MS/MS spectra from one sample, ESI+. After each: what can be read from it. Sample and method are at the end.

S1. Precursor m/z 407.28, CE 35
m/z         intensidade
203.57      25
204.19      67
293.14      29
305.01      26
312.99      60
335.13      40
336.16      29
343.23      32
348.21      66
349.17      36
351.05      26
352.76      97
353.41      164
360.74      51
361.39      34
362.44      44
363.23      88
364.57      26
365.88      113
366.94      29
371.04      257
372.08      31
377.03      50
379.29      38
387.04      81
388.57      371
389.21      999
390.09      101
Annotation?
Tentative composition C24H39O5+. The call may need more than this one scan. Observed at 57.3 min.

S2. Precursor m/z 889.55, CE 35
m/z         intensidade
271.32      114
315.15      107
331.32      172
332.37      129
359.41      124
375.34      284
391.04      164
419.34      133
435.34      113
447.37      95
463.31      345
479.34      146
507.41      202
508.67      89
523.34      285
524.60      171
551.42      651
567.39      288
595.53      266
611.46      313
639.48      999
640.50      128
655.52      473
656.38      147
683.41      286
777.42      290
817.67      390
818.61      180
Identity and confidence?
Tentative composition C54H73N4O7+. The call may need more than this one scan. Estimated probability 0.69. Observed at 59.2 min.

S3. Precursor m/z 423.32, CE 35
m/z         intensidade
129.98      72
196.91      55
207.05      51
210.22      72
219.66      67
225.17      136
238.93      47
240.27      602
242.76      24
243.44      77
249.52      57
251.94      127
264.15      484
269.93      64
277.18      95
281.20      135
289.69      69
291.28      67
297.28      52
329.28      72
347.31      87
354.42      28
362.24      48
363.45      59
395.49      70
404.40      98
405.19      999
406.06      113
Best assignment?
Tentative composition C24H43N2O4+. The call may need more than this one scan. Observed at 59.2 min.

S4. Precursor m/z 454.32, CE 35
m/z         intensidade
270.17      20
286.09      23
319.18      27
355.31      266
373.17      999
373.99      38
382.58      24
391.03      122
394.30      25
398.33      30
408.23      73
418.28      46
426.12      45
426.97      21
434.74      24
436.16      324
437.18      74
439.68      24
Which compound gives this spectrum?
Tentative composition C25H44NO6+. The call may need more than this one scan. Observed at 58.7 min.

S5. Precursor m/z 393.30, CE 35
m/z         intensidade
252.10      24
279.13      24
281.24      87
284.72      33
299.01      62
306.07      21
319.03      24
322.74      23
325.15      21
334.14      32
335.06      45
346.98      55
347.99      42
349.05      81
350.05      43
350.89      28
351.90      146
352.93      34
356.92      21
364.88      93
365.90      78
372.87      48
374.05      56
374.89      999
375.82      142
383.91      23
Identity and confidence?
Tentative composition C22H42NaO4+. The call may need more than this one scan. Observed at 61.7 min.

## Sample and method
Organism or sample type: Homo sapiens
MS platform: Thermo LTQ XL
Treatment: exercise on treadmill
Material: sweat
Method: gel loaded with 175ug_Peptide
Fraction: gel slice 6
Run details: chromatography: Reversed phase; Easy-Spray PepMap 50µm x 150µm, 100Å, 2µm
Title: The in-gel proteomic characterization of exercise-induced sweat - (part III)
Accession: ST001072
